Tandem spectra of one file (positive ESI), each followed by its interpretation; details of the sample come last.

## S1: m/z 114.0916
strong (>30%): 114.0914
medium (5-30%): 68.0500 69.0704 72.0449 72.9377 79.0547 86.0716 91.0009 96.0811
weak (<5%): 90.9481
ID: Losses from the precursor: H2O to 96.0811, H2O + NH3 to 79.0547, CH3NO to 69.0704, C2H6O to 68.0500. Tentatively Caprolactam, OC1=NCCCCC1 (C6H11NO, [M+H]+). Eluted at 1049 s.

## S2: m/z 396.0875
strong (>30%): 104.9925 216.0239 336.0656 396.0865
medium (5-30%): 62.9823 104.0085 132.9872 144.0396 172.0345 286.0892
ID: Losses from the precursor: C2H4O2 to 336.0656, C6H12O6 to 216.0239. No confident formula. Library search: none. Eluted at 1050 s.

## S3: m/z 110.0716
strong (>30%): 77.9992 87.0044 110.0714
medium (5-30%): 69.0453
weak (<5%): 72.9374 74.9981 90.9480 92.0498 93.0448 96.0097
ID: Ion C5H8N3+, likely [M+H]+ of C5H7N3; structure open. Much of the strong signal is not assigned to this ion. Eluted at 1051 s.

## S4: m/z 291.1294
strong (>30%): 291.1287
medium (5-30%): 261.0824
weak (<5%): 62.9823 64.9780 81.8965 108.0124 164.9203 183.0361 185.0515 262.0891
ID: [M]+ of C20H20P, probably Ethyltriphenylphosphonium, CC[P+](c1ccccc1)(c1ccccc1)c1ccccc1. A better scan would help confirm this. (p = 0.70). Eluted at 1051 s.
Possible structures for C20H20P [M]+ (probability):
- Ethyltriphenylphosphonium, CC[P+](c1ccccc1)(c1ccccc1)c1ccccc1: 0.70
- CC[P+]1(c2ccccc2)C2=C(C=CCC2)c2ccccc21 (in silico): 0.04
- something else: 0.26

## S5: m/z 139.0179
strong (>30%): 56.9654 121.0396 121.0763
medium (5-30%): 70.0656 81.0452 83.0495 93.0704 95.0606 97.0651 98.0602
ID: No confident formula. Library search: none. Eluted at 1056 s.

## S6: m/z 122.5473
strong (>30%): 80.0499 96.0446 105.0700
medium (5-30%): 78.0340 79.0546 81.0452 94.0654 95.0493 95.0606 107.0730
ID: No confident formula. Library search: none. Eluted at 1056 s.

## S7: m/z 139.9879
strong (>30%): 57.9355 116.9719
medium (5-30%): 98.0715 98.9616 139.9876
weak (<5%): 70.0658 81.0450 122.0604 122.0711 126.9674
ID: Reads as inorganic or metal-containing ion. (p = 0.80). Eluted at 1056 s.

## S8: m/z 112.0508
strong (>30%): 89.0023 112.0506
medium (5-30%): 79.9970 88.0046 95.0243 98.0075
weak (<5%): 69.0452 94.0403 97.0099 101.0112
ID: Best ion formula, uncertain: C4H6N3O+. Much of the strong signal is not assigned to this ion. Eluted at 1057 s.

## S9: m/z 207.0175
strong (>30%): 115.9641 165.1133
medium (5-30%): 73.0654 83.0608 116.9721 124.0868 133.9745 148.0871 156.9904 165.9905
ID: Small ions: 83.0608 C4H7N2+. No confident formula. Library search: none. Eluted at 1060 s.

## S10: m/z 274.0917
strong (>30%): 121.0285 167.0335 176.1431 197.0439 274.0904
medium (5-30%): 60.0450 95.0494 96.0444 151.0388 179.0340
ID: Small ions: 96.0444 C5H6NO+, 95.0494 C6H7O+. No confident formula. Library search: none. Eluted at 1063 s.

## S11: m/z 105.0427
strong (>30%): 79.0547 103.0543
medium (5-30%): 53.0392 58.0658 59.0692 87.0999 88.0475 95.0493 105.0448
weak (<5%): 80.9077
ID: No confident formula. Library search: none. Eluted at 1064 s.

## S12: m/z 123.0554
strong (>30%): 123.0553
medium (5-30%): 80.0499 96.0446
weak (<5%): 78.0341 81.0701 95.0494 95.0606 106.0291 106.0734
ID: Losses from the precursor: HCN to 96.0446, HNCO to 80.0499. Assigned ions: 96.0446 C5H6NO+, 80.0499 C5H6N+. [M+H]+ of C6H6N2O, probably Nicotinamide, NC(=O)c1cccnc1. (p = 0.88). Eluted at 1064 s.
Possible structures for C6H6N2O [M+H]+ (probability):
- Nicotinamide, NC(=O)c1cccnc1: 0.88
- something else: 0.12

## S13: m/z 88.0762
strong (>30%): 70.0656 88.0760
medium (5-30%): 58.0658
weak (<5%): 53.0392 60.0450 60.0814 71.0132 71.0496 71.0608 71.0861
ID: Losses from the precursor: NH3 to 71.0496, H2O to 70.0656, CO to 60.0814, CH2O to 58.0658. Peaks explained: 71.0496 C4H7O+, 70.0656 C4H8N+, 60.0814 C3H10N+, 58.0658 C3H8N+. Ion C4H10NO+, likely [M+H]+ of C4H9NO; structure open. (p = 0.82). Eluted at 1064 s.
Possible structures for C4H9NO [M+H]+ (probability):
- 2-methylazetidin-2-ol, CC1(O)CCN1: 0.07
- 3-aminobut-3-en-2-ol, C=C(N)C(C)O: 0.05
- 1-imino-2-methylpropan-2-ol, CC(C)(O)C=N: 0.03
- something else: 0.85

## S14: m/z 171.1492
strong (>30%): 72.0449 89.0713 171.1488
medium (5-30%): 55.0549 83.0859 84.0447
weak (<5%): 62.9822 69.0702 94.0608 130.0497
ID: Fragment formulas: 89.0713 C3H9N2O+, 83.0859 C6H11+, 72.0449 C3H6NO+. Tentatively 3-Cyclohexyl-1,1-dimethylurea, CN(C)C(=O)NC1CCCCC1 (C9H18N2O, [M+H]+). (p = 0.55). Eluted at 1065 s.
Possible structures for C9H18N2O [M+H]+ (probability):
- 3-Cyclohexyl-1,1-dimethylurea, CN(C)C(=O)NC1CCCCC1: 0.55
- something else: 0.45

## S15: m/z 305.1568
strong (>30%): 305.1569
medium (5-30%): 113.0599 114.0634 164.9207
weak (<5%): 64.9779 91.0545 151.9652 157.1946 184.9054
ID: Small ions: 113.0599 C6H9O2+, 91.0545 C7H7+. No confident formula. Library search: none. Eluted at 1065 s.

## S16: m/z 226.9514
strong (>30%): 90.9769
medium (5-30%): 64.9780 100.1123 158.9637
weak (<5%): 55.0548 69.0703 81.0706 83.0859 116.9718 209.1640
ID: Reads as salt cluster ion (C3H3O6Na4+). (p = 0.97). Eluted at 1072 s.

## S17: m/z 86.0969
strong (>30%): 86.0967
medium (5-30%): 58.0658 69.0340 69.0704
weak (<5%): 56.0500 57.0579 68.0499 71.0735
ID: Losses from the precursor: NH3 to 69.0704, C2H4 to 58.0658. No confident formula. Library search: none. Eluted at 1073 s.

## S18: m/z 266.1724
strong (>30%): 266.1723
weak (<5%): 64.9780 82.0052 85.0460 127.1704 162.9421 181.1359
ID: Composition C13H25NNaO3+; not identified further. Another ion of the same compound would help confirm this. Eluted at 1075 s.

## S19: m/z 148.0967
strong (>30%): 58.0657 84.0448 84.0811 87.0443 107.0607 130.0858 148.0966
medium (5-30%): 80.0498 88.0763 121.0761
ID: Losses from the precursor: H2O to 130.0858, C2H4O2 to 88.0763, CH2O2 + H2O to 84.0811. Small ions: 130.0858 C6H12NO2+, 87.0443 C4H7O2+, 84.0811 C5H10N+. Tentative formulas, best first: C6H14NO3+ (52% of fragment height). The first would be C6H13NO3 as [M+H]+. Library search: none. Eluted at 1076 s.

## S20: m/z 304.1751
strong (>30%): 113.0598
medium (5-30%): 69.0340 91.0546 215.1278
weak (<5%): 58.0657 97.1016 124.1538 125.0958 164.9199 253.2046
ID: [M+NH4]+ of C14H22O6, probably C=C(C)C(=O)OCCOCCOCCOC(=O)C(=C)C. (p = 0.74). Eluted at 1077 s.
Possible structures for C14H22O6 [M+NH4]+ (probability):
- C=C(C)C(=O)OCCOCCOCCOC(=O)C(=C)C: 0.74
- something else: 0.26

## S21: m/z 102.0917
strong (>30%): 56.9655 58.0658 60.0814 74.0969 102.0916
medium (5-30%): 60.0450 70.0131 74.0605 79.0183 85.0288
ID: Losses from the precursor: CO to 74.0969, C2H4 to 74.0605, C2H2O to 60.0814, C3H6 to 60.0450. Peaks explained: 74.0969 C4H12N+, 60.0814 C3H10N+. Best ion formula, uncertain: C5H12NO+. (p = 0.84). Eluted at 1079 s.

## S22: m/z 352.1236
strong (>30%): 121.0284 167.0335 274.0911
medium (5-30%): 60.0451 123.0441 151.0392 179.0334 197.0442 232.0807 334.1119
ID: Assigned ions: 179.0334 C9H7O4+, 167.0335 C8H7O4+, 121.0284 C7H5O2+, 60.0451 C2H6NO+. Ion C13H22NO10+, likely [M+H]+ of C13H21NO10; structure open. Class: Organooxygen compounds. (p = 0.96). Eluted at 1080 s.
Possible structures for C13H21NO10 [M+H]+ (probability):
- N-Acetyl-9-O-acetylneuraminic acid, CC(=O)NC1C(O)CC(O)(C(=O)O)OC1C(O)C(O)COC(C)=O: 0.28
- CC(=O)NC1C(OC(C)=O)CC(O)(C(=O)O)OC1C(O)C(O)CO: 0.12
- 7-O-Acetyl-N-acetylneuraminic acid, CC(=O)NC1C(O)CC(O)(C(=O)O)OC1C(OC(C)=O)C(O)CO: 0.07
- CC(=O)NC1C(O)CC(OC(C)=O)(C(=O)O)OC1C(O)C(O)CO: 0.04
- CC(=O)N(C(C)=O)C1C(O)CC(O)(C(=O)O)OC1C(O)C(O)CO: 0.03
- something else: 0.46

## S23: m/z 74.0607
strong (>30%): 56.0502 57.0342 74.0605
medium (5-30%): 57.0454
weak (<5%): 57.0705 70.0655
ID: Losses from the precursor: NH3 to 57.0342, H2O to 56.0502. Best ion formula, uncertain: C3H8NO+. (p = 0.89). Eluted at 1081 s.
Possible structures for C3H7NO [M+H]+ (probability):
- 2-aminoprop-2-en-1-ol, C=C(N)CO: 0.15
- N-Methylacetamide, CNC(C)=O: 0.11
- Propanamide, CCC(N)=O: 0.09
- 3-aminoprop-2-en-1-ol, NC=CCO: 0.08
- Aminoacetone, CC(=O)CN: 0.07
- something else: 0.50

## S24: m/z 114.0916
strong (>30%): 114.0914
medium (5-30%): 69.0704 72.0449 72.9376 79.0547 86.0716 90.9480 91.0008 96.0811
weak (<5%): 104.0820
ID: Losses from the precursor: H2O to 96.0811, H2O + NH3 to 79.0547, C3H6 to 72.0449, CH3NO to 69.0704. Tentatively Caprolactam, OC1=NCCCCC1 (C6H11NO, [M+H]+). (p = 0.65). Eluted at 1082 s.
Possible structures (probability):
- Caprolactam, OC1=NCCCCC1 as [M+H]+: 0.65
- Aminocaproic acid, NCCCCCC(=O)O as [M+H-H2O]+: 0.04
- something else: 0.31

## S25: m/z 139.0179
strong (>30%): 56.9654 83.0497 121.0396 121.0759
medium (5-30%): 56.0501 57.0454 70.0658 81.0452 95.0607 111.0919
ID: No confident formula. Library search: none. Eluted at 1082 s.

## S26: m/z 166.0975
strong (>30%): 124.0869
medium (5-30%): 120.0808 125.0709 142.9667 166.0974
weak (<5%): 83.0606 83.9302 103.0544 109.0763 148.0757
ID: Losses from the precursor: C2H2O to 124.0869. Main product ions: 125.0709 C6H9N2O+, 124.0869 C6H10N3+. Ion C8H12N3O+, likely [M+H]+ of C8H11N3O; structure open. (p = 0.87). Eluted at 1084 s.

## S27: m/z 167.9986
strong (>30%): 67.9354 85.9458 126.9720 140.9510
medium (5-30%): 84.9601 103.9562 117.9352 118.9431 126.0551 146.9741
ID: Reads as inorganic or metal-containing ion. (p = 0.80). Eluted at 1084 s.

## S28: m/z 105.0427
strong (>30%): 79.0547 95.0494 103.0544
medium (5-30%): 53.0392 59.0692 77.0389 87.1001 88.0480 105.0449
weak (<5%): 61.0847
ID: No confident formula. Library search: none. Eluted at 1086 s.

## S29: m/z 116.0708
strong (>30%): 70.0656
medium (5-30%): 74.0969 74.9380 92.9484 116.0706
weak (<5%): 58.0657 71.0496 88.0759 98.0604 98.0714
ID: Losses from the precursor: CH2O2 to 70.0656. Likely Proline, O=C(O)C1CCCN1 or a close isomer (C5H9NO2, [M+H]+). Class: Carboxylic acids and derivatives. (p = 0.81). Eluted at 1086 s.
Possible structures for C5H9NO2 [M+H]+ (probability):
- Proline, O=C(O)C1CCCN1: 0.40
- 2-(prop-1-enylamino)acetic acid, CC=CNCC(=O)O: 0.03
- something else: 0.57

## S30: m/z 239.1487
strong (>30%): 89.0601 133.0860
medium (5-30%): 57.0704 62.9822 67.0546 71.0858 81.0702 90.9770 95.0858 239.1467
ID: Likely pentaethylene glycol, OCCOCCOCCOCCOCCO or a close isomer (C10H22O6, [M+H]+). (p = 0.79). Eluted at 1087 s.
Possible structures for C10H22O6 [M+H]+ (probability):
- pentaethylene glycol, OCCOCCOCCOCCOCCO: 0.45
- something else: 0.55

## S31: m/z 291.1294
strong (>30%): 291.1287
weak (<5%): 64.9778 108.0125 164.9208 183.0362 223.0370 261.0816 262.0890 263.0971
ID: [M]+ of C20H20P, probably Ethyltriphenylphosphonium, CC[P+](c1ccccc1)(c1ccccc1)c1ccccc1. Eluted at 1087 s.

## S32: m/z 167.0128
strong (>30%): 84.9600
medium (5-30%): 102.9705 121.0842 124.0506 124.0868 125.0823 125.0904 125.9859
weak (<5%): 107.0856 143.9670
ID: No confident formula. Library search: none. Eluted at 1088 s.

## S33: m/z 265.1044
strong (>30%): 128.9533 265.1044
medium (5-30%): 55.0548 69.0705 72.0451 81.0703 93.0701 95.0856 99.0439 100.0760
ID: Small ions: 100.0760 C5H10NO+, 95.0856 C7H11+, 81.0703 C6H9+. No confident formula. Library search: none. Eluted at 1092 s.

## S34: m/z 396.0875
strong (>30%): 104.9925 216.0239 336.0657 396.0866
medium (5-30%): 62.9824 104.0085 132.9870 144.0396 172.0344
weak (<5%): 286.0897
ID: Losses from the precursor: C2H4O2 to 336.0657, C6H12O6 to 216.0239. No confident formula. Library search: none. Eluted at 1094 s.

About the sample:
Instrument: Q Exactive Plus
Study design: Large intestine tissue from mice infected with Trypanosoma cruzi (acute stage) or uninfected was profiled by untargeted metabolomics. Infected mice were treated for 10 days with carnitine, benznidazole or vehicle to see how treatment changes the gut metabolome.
Run type: blank
Method: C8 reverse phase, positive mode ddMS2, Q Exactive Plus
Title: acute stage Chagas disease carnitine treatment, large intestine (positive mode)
